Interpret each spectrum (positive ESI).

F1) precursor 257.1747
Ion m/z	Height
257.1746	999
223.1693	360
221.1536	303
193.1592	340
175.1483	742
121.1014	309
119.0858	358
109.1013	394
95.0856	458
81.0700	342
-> Likely the lipid FA 14:2;O2 (C14H24O4, [M+H]+). Confidence 0.71. Observed at 5.3 min.
Assigned peaks: 81.0700 C6H9+; 95.0856 C7H11+; 109.1013 C8H13+; 119.0858 C9H11+; 121.1014 C9H13+; 175.1483 C13H19+; 193.1592 C13H21O+; 221.1536 C14H21O2+; 257.1746 C14H25O4+ (precursor)

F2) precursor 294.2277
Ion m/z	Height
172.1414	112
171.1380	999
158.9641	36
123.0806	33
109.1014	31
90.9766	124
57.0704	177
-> Likely formula C14H28O5 ([M+NH4]+, ion C14H32NO5+). Much of the strong signal is not assigned to this ion. Observed at 5.3 min.

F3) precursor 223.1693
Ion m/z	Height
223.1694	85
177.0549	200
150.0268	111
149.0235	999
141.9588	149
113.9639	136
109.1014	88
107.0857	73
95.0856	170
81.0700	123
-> Best ion formula, uncertain: C14H23O2+. Much of the strong signal is not assigned to this ion. Observed at 5.3 min.

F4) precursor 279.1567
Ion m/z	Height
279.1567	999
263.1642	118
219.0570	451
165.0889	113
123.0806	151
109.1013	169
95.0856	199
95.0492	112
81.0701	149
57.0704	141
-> Best ion formula, uncertain: C14H24NaO4+. This ion alone may not settle the call. Confidence 0.89. Observed at 5.3 min.
Assigned peaks: 57.0704 C4H9+; 81.0701 C6H9+; 95.0492 C6H7O+; 95.0856 C7H11+; 109.1013 C8H13+; 123.0806 C8H11O+; 165.0889 C8H14NaO2+; 279.1567 C14H24NaO4+ (precursor)

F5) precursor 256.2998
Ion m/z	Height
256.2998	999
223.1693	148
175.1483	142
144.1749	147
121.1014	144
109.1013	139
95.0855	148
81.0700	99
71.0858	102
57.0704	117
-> Best ion formula, uncertain: C17H38N+. Observed at 5.3 min.

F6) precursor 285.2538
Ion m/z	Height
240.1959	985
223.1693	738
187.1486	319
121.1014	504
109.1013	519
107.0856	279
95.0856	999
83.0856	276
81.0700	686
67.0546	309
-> Best ion formula, uncertain: C16H33N2O2+. This spectrum alone may not be enough to confirm it. Confidence 0.73. Observed at 5.3 min.
Assigned peaks: 67.0546 C5H7+; 81.0700 C6H9+; 83.0856 C6H11+; 95.0856 C7H11+; 107.0856 C8H11+; 109.1013 C8H13+; 121.1014 C9H13+; 240.1959 C14H26NO2+

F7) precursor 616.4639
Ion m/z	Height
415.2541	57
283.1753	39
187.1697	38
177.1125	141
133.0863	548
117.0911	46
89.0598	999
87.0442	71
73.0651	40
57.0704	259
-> [M+NH4]+ of C30H62O11; a weak lead is CCCCCCCCCCOCCOCCOCCOCCOCCOCCOCCOCCOCCOCCO or something close to it. Class: Organooxygen compounds. Confidence 0.52. Observed at 5.3 min.
Assigned peaks: 57.0704 C4H9+; 73.0651 C4H9O+; 87.0442 C4H7O2+; 89.0598 C4H9O2+; 117.0911 C6H13O2+; 133.0863 C6H13O3+; 177.1125 C8H17O4+; 415.2541 C18H39O10+
Structure candidates for C30H62O11 [M+NH4]+, most likely first: CCCCCCCCCCOCCOCCOCCOCCOCCOCCOCCOCCOCCOCCO, p=0.35; something else, p=0.65

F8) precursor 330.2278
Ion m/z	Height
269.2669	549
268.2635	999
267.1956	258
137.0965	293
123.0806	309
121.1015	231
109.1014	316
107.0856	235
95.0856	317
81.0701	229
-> Best ion formula, uncertain: C17H32NO5+. Confidence 0.85. Observed at 5.3 min.
Assigned peaks: 81.0701 C6H9+; 95.0856 C7H11+; 107.0856 C8H11+; 109.1014 C8H13+; 121.1015 C9H13+; 123.0806 C8H11O+; 137.0965 C9H13O+; 267.1956 C16H27O3+

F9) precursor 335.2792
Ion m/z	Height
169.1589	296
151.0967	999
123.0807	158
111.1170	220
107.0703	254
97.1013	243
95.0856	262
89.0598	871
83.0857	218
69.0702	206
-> Likely formula C18H38O5 ([M+H]+, ion C18H39O5+). Confidence 0.96. Observed at 5.4 min.
Assigned peaks: 69.0702 C5H9+; 83.0857 C6H11+; 95.0856 C7H11+; 97.1013 C7H13+; 107.0703 C4H11O3+; 111.1170 C8H15+; 123.0807 C8H11O+; 151.0967 C6H15O4+; 169.1589 C11H21O+
Structure candidates for C18H38O5 [M+H]+, most likely first: 12-[2-[2-(2-hydroxyethoxy)ethoxy]ethoxy]dodecan-1-ol, OCCCCCCCCCCCCOCCOCCOCCO, p=0.08; 1-[2-[2-(2-hydroxyethoxy)ethoxy]ethoxy]dodecan-2-ol, CCCCCCCCCCC(O)COCCOCCOCCO, p=0.07; CCCCCCCCCCCC(O)OCCOCCOCCO (in silico), p=0.03; something else, p=0.82

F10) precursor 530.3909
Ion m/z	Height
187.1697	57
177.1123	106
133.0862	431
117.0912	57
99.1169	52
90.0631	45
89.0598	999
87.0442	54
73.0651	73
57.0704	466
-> Tentatively CCCCCCCOCCOCCOCCOCCOCCOCCOCCOCCOCCO (C25H52O10, [M+NH4]+). Class: Organooxygen compounds. Confidence 0.64. Observed at 5.4 min.
Assigned peaks: 57.0704 C4H9+; 73.0651 C4H9O+; 87.0442 C4H7O2+; 89.0598 C4H9O2+; 99.1169 C7H15+; 117.0912 C6H13O2+; 133.0862 C6H13O3+; 177.1123 C8H17O4+; 187.1697 C11H23O2+
Structure candidates for C25H52O10 [M+NH4]+, most likely first: CCCCCCCOCCOCCOCCOCCOCCOCCOCCOCCOCCO, p=0.64; something else, p=0.36

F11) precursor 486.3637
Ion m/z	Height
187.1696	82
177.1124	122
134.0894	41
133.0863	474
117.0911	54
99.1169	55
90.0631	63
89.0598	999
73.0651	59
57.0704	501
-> Tentatively CCCCCCCOCCOCCOCCOCCOCCOCCOCCOCCO (C23H48O9, [M+NH4]+). Class: Organooxygen compounds. Confidence 0.52. Observed at 5.4 min.
Assigned peaks: 57.0704 C4H9+; 73.0651 C4H9O+; 89.0598 C4H9O2+; 99.1169 C7H15+; 117.0911 C6H13O2+; 133.0863 C6H13O3+; 177.1124 C8H17O4+; 187.1696 C11H23O2+
Structure candidates for C23H48O9 [M+NH4]+, most likely first: CCCCCCCOCCOCCOCCOCCOCCOCCOCCOCCO, p=0.52; CCC(C)CCCOCCOCCOCCOCCOCCOCCOCCOCCO, p=0.03; something else, p=0.45

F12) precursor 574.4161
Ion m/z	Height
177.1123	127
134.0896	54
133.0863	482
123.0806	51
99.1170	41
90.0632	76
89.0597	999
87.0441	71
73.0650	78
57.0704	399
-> Tentatively CCCCCCCOCCOCCOCCOCCOCCOCCOCCOCCOCCOCCO (C27H56O11, [M+NH4]+). Class: Organooxygen compounds. Confidence 0.63. Observed at 5.4 min.
Assigned peaks: 57.0704 C4H9+; 73.0650 C4H9O+; 87.0441 C4H7O2+; 89.0597 C4H9O2+; 99.1170 C7H15+; 123.0806 C8H11O+; 133.0863 C6H13O3+; 177.1123 C8H17O4+
Structure candidates for C27H56O11 [M+NH4]+, most likely first: CCCCCCCOCCOCCOCCOCCOCCOCCOCCOCCOCCOCCO, p=0.63; something else, p=0.37

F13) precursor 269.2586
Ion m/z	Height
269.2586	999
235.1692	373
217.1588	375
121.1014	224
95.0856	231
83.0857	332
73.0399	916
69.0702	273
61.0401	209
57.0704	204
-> Likely formula C16H32N2O ([M+H]+, ion C16H33N2O+). Confidence 0.76. Observed at 5.4 min.
Assigned peaks: 57.0704 C4H9+; 69.0702 C5H9+; 73.0399 C2H5N2O+; 83.0857 C6H11+; 95.0856 C7H11+; 121.1014 C9H13+; 269.2586 C16H33N2O+ (precursor)

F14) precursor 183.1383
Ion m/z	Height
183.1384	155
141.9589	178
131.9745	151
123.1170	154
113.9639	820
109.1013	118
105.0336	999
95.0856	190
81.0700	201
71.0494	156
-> The ion is C11H19O2+. Much of the strong signal is not assigned to this ion. Observed at 5.4 min.

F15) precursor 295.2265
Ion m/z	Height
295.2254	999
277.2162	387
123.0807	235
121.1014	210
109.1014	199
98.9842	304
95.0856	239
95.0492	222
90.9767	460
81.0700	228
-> The ion is C18H31O3+. Confidence 1.00. Observed at 5.5 min.
Assigned peaks: 81.0700 C6H9+; 95.0492 C6H7O+; 95.0856 C7H11+; 109.1014 C8H13+; 121.1014 C9H13+; 123.0807 C8H11O+; 277.2162 C18H29O2+; 295.2254 C18H31O3+ (precursor)

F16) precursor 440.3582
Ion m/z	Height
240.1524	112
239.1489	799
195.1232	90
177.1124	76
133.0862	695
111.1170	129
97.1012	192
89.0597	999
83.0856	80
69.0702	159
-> Likely formula C22H46O7 ([M+NH4]+, ion C22H50NO7+). Confidence 0.94. Observed at 5.5 min.
Assigned peaks: 69.0702 C5H9+; 83.0856 C6H11+; 89.0597 C4H9O2+; 97.1012 C7H13+; 111.1170 C8H15+; 133.0862 C6H13O3+; 177.1124 C8H17O4+; 195.1232 C8H19O5+; 239.1489 C10H23O6+
Structure candidates for C22H46O7 [M+NH4]+, most likely first: OCCCCCCCCCCCCOCCOCCOCCOCCOCCO, p=0.21; CCCCCCCCCCC(O)COCCOCCOCCOCCOCCO, p=0.05; something else, p=0.74

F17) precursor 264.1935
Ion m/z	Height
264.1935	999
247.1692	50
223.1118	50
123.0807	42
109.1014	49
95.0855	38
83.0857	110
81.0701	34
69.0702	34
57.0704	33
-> Fragments with one fitting formula: 109.1014 C8H13+, 95.0855 C7H11+, 83.0857 C6H11+, 81.0701 C6H9+, 69.0702 C5H9+, 57.0704 C4H9+. Observed at 5.5 min.

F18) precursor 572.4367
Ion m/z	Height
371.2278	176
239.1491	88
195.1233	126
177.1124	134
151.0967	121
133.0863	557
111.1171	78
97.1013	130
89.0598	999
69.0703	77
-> Likely formula C28H58O10 ([M+NH4]+, ion C28H62NO10+). Confidence 0.96. Observed at 5.5 min.
Assigned peaks: 69.0703 C5H9+; 89.0598 C4H9O2+; 97.1013 C7H13+; 111.1171 C8H15+; 133.0863 C6H13O3+; 151.0967 C6H15O4+; 177.1124 C8H17O4+; 195.1233 C8H19O5+; 239.1491 C10H23O6+; 371.2278 C16H35O9+
Structure candidates for C28H58O10 [M+NH4]+, most likely first: CCCCCCCCCCC(O)COCCOCCOCCOCCOCCOCCOCCOCCO, p=0.19; OCCCCCCCCCCCCOCCOCCOCCOCCOCCOCCOCCOCCO (in silico), p=0.11; something else, p=0.70

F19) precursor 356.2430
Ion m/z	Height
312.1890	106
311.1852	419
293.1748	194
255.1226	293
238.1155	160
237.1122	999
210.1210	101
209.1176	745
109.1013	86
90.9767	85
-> Best ion formula, uncertain: C19H34NO5+. This spectrum alone may not be enough to confirm it. Confidence 0.59. Observed at 5.5 min.
Assigned peaks: 109.1013 C8H13+; 209.1176 C12H17O3+; 255.1226 C13H19O5+; 293.1748 C17H25O4+; 311.1852 C17H27O5+

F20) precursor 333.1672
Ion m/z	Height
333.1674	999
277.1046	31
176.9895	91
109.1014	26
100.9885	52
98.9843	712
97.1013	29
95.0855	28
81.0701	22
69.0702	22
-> Likely formula C17H26O5 ([M+Na]+, ion C17H26NaO5+). This ion alone may not settle the call. Confidence 0.77. Observed at 5.5 min.
Assigned peaks: 97.1013 C7H13+; 277.1046 C13H18NaO5+; 333.1674 C17H26NaO5+ (precursor)

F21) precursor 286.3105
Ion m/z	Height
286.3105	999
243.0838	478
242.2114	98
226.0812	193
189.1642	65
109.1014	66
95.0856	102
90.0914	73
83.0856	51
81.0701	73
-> Fragments with one fitting formula: 90.0914 C4H12NO+, 83.0856 C6H11+, 81.0701 C6H9+. Observed at 5.5 min.

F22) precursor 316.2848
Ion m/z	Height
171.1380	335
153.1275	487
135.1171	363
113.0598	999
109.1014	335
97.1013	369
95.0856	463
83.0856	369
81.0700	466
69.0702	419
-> Likely formula C18H34O3 ([M+NH4]+, ion C18H38NO3+). Confidence 0.83. Observed at 5.5 min.
Assigned peaks: 69.0702 C5H9+; 81.0700 C6H9+; 83.0856 C6H11+; 95.0856 C7H11+; 97.1013 C7H13+; 109.1014 C8H13+; 113.0598 C6H9O2+; 135.1171 C10H15+; 153.1275 C10H17O+; 171.1380 C10H19O2+

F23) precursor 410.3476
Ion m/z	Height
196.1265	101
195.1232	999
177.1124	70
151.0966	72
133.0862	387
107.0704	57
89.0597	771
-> Likely formula C21H44O6 ([M+NH4]+, ion C21H48NO6+). Confidence 0.83. Observed at 5.5 min.
Assigned peaks: 107.0704 C4H11O3+; 151.0966 C6H15O4+; 195.1232 C8H19O5+

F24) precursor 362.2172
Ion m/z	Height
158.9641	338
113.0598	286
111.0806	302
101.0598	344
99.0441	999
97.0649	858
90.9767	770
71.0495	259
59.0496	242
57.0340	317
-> Likely formula C17H28O7 ([M+NH4]+, ion C17H32NO7+). Confidence 0.75. Observed at 5.6 min.
Assigned peaks: 57.0340 C3H5O+; 59.0496 C3H7O+; 71.0495 C4H7O+; 97.0649 C6H9O+; 99.0441 C5H7O2+; 101.0598 C5H9O2+; 111.0806 C7H11O+; 113.0598 C6H9O2+

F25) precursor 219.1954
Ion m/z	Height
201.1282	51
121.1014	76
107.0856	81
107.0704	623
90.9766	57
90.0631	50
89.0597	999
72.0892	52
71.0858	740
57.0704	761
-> Likely formula C12H26O3 ([M+H]+, ion C12H27O3+). Confidence 0.82. Observed at 5.6 min.
Assigned peaks: 57.0704 C4H9+; 71.0858 C5H11+; 107.0704 C4H11O3+; 107.0856 C8H11+; 121.1014 C9H13+

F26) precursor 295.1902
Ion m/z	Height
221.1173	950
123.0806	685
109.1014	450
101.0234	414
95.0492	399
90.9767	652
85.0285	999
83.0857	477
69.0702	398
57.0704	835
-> Likely formula C17H26O4 ([M+H]+, ion C17H27O4+). Confidence 0.86. Observed at 5.6 min.
Assigned peaks: 57.0704 C4H9+; 69.0702 C5H9+; 83.0857 C6H11+; 85.0285 C4H5O2+; 95.0492 C6H7O+; 101.0234 C4H5O3+; 109.1014 C8H13+; 123.0806 C8H11O+; 221.1173 C13H17O3+

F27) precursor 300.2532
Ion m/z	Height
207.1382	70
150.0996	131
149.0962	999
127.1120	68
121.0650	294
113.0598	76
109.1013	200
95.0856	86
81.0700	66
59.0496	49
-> Likely formula C17H30O3 ([M+NH4]+, ion C17H34NO3+). Confidence 0.87. Observed at 5.6 min.
Assigned peaks: 59.0496 C3H7O+; 81.0700 C6H9+; 95.0856 C7H11+; 109.1013 C8H13+; 113.0598 C6H9O2+; 121.0650 C8H9O+; 127.1120 C8H15O+; 149.0962 C10H13O+

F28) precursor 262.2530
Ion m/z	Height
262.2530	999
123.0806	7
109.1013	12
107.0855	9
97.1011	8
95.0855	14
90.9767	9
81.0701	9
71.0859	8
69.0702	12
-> The ion is C18H32N+. Confidence 0.98. Observed at 5.6 min.
Assigned peaks: 69.0702 C5H9+; 71.0859 C5H11+; 81.0701 C6H9+; 95.0855 C7H11+; 97.1011 C7H13+; 107.0855 C8H11+; 109.1013 C8H13+; 262.2530 C18H32N+ (precursor)

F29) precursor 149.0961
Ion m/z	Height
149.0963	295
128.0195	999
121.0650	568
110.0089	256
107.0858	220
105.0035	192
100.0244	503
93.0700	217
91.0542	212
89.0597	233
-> Best ion formula, uncertain: C10H13O+. Much of the strong signal is not assigned to this ion. Observed at 5.6 min.

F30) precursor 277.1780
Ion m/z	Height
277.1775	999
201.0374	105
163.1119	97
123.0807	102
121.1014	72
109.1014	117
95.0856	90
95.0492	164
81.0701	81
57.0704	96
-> Best ion formula, uncertain: C15H26NaO3+. This ion alone may not settle the call. Confidence 0.72. Observed at 5.6 min.
Assigned peaks: 57.0704 C4H9+; 81.0701 C6H9+; 95.0492 C6H7O+; 95.0856 C7H11+; 109.1014 C8H13+; 121.1014 C9H13+; 123.0807 C8H11O+; 163.1119 C11H15O+; 277.1775 C15H26NaO3+ (precursor)

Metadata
Instrument: Q Exactive
Study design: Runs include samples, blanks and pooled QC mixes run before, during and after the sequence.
This injection: run type: blank
Dataset: Laboratory UC Berkeley Metabolomics
MassIVE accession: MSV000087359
